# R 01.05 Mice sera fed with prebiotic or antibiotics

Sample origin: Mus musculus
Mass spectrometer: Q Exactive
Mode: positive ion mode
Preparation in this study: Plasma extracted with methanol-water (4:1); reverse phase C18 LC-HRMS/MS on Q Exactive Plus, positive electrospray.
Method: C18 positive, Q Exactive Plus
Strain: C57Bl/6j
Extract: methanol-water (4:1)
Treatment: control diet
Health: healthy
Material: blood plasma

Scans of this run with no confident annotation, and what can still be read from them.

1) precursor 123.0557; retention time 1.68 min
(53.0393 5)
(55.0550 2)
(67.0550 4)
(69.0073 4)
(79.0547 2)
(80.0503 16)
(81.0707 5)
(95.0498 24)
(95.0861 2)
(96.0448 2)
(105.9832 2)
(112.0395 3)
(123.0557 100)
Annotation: Composition C6H7N2O+; not identified further.

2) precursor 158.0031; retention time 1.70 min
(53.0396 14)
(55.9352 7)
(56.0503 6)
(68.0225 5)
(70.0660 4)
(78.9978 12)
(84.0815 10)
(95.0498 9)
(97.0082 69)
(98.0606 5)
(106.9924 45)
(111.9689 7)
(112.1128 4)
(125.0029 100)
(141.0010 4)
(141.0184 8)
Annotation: Fragments with one fitting formula: 53.0396 C4H5+.

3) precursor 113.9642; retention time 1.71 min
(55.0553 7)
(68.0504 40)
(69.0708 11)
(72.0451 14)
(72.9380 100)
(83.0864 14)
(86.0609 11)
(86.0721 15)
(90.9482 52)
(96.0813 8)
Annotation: Reads as iron adduct ion (FeC2H4NO+).

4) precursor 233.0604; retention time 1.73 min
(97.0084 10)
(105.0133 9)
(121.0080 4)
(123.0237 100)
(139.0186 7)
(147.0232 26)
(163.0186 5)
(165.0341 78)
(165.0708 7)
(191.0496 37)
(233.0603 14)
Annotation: Ranked ion formulas (unconfirmed): C16H9O2+ (score 0.30, explains 80%). Losses from the precursor: C2H2O to 191.0496.

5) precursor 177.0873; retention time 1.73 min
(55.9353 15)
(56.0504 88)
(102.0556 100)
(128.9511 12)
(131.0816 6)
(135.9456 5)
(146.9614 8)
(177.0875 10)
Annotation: [M+H]+ of C6H12N2O4; best candidate, uncertain: Ethylenediaminediacetic acid, O=C(O)CNCCNCC(=O)O. Class: Carboxylic acids and derivatives.
Peaks:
- 56.0504 C3H6N+ (loss of C3H7NO4)
- 102.0556 C4H8NO2+ (loss of C2H5NO2)
- 131.0816 C5H11N2O2+ (loss of CH2O2)
- 177.0875 C6H13N2O4+ (precursor)
Ranked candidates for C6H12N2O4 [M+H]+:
- Ethylenediaminediacetic acid, O=C(O)CNCCNCC(=O)O: 0.70
- 2-amino-4-(2-aminoacetyl)oxybutanoic acid, NCC(=O)OCCC(N)C(=O)O: 0.05
- not listed: 0.25

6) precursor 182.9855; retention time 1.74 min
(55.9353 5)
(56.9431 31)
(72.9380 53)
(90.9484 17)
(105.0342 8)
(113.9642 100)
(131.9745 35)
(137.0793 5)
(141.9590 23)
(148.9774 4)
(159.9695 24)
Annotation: Reads as inorganic or metal-containing ion.

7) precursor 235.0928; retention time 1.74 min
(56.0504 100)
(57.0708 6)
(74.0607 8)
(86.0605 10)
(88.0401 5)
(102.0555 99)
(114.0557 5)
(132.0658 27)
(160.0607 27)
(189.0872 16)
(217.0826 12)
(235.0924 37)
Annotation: Likely Ethylenediaminetriacetic acid, O=C(O)CNCCN(CC(=O)O)CC(=O)O (C8H14N2O6, [M+H]+). Class: Carboxylic acids and derivatives.
Peaks:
- 56.0504 C3H6N+ (loss of C5H9NO6)
- 57.0708 C4H9+ (loss of C4H6N2O6)
- 74.0607 C3H8NO+ (loss of C5H7NO5)
- 86.0605 C4H8NO+ (loss of C4H7NO5)
- 88.0401 C3H6NO2+ (loss of C5H9NO4)
- 102.0555 C4H8NO2+ (loss of C4H7NO4)
- 114.0557 C5H8NO2+ (loss of C3H7NO4)
- 132.0658 C5H10NO3+ (loss of C3H5NO3)
- 160.0607 C6H10NO4+ (loss of C2H5NO2)
- 189.0872 C7H13N2O4+ (loss of CH2O2)
- 217.0826 C8H13N2O5+ (loss of H2O)
- 235.0924 C8H15N2O6+ (precursor)
Ranked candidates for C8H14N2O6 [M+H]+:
- Ethylenediaminetriacetic acid, O=C(O)CNCCN(CC(=O)O)CC(=O)O: 0.70
- not listed: 0.30

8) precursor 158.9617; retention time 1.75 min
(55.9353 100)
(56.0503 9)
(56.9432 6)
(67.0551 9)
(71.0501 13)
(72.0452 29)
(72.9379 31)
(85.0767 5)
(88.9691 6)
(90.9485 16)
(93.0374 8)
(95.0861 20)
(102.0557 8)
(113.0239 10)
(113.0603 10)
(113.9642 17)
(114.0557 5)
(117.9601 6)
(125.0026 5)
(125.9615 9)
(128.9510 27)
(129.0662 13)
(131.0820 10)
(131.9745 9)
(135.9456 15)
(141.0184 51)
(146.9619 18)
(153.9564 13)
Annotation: Reads as iron adduct ion (FeC3H5NO3+).

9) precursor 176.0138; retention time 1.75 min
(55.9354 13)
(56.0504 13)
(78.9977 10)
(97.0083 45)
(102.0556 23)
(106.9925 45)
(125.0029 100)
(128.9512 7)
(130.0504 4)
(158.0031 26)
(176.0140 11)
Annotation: Losses from the precursor: H2O to 158.0031. Fragments with one fitting formula: 56.0504 C3H6N+.

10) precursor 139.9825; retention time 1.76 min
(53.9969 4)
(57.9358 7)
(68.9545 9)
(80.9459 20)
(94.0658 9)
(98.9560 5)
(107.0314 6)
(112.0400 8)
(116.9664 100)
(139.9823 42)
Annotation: Reads as inorganic or metal-containing ion.

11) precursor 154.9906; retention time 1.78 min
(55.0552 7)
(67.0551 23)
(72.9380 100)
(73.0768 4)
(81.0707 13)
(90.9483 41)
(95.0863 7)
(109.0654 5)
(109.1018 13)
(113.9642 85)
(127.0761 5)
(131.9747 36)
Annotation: Reads as iron adduct ion (FeC4H7N2O+).

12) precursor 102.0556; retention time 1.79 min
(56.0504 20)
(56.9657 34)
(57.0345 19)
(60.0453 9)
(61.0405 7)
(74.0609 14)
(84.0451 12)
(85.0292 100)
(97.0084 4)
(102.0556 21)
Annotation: Likely formula C4H7NO2 ([M+H]+, ion C4H8NO2+).
Peaks:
- 56.0504 C3H6N+ (loss of CH2O2)
- 57.0345 C3H5O+ (loss of CH3NO)
- 60.0453 C2H6NO+ (loss of C2H2O)
- 74.0609 C3H8NO+ (loss of CO)
- 84.0451 C4H6NO+ (loss of H2O)
- 85.0292 C4H5O2+ (loss of NH3)
- 102.0556 C4H8NO2+ (precursor)
Ranked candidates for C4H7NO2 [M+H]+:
- Acetoacetamide, CC(=O)CC(N)=O: 0.27
- not listed: 0.73

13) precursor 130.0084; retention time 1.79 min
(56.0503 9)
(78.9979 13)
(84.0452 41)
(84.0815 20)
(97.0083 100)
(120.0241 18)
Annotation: Reads as aluminium adduct ion (AlC3H5NO3+).

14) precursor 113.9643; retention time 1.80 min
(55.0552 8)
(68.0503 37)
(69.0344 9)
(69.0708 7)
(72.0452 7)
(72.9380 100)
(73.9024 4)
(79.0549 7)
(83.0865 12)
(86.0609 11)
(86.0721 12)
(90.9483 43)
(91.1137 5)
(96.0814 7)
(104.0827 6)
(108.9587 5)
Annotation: Reads as iron adduct ion (FeC2H4NO+).

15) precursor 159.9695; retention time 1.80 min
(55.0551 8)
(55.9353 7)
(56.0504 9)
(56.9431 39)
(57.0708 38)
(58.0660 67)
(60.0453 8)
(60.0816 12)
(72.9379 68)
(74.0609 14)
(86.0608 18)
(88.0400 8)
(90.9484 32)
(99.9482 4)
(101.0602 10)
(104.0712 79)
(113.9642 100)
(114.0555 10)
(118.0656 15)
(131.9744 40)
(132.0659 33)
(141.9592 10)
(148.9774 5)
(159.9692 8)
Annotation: Reads as inorganic or metal-containing ion.

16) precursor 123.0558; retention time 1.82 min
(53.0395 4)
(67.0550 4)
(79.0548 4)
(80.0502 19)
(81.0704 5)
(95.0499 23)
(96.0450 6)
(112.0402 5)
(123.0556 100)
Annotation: Composition C6H7N2O+; not identified further.

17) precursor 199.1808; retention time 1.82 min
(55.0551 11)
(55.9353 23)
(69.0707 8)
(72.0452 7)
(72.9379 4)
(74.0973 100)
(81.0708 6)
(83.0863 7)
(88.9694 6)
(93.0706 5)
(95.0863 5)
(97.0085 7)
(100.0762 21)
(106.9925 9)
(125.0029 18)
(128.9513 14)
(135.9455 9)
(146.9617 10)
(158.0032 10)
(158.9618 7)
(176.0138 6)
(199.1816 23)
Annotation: Tentative composition C11H23N2O+.
Peaks:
- 55.0551 C4H7+ (loss of C7H16N2O)
- 69.0707 C5H9+ (loss of C6H14N2O)
- 72.0452 C3H6NO+ (loss of C8H17N)
- 74.0973 C4H12N+ (loss of C7H11NO)
- 81.0708 C6H9+ (loss of C5H14N2O)
- 83.0863 C6H11+ (loss of C5H12N2O)
- 93.0706 C7H9+ (loss of C4H14N2O)
- 95.0863 C7H11+ (loss of C4H12N2O)
- 100.0762 C5H10NO+ (loss of C6H13N)
- 199.1816 C11H23N2O+ (precursor)
Ranked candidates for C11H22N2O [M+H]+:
- 3-cyclohexyl-1,1-diethylurea, CCN(CC)C(=O)NC1CCCCC1: 0.35
- not listed: 0.65

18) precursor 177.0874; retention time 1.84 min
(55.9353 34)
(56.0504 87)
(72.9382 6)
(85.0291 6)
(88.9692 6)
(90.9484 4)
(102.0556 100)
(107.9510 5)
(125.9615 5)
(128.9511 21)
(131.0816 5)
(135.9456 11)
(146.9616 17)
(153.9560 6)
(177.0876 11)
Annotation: [M+H]+ of C6H12N2O4; best candidate, uncertain: Ethylenediaminediacetic acid, O=C(O)CNCCNCC(=O)O. Class: Carboxylic acids and derivatives.
Peaks:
- 56.0504 C3H6N+ (loss of C3H7NO4)
- 85.0291 C4H5O2+ (loss of C2H8N2O2)
- 102.0556 C4H8NO2+ (loss of C2H5NO2)
- 131.0816 C5H11N2O2+ (loss of CH2O2)
- 177.0876 C6H13N2O4+ (precursor)
Ranked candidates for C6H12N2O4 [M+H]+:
- Ethylenediaminediacetic acid, O=C(O)CNCCNCC(=O)O: 0.70
- 2-amino-4-(2-aminoacetyl)oxybutanoic acid, NCC(=O)OCCC(N)C(=O)O: 0.05
- not listed: 0.25

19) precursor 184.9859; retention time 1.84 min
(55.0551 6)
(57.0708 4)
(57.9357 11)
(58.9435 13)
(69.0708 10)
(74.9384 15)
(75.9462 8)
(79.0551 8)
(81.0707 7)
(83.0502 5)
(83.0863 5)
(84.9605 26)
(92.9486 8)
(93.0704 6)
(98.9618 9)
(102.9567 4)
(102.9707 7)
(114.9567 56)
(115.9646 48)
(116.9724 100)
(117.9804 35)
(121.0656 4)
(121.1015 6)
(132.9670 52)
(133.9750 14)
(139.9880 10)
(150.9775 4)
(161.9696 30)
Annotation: Reads as inorganic or metal-containing ion.
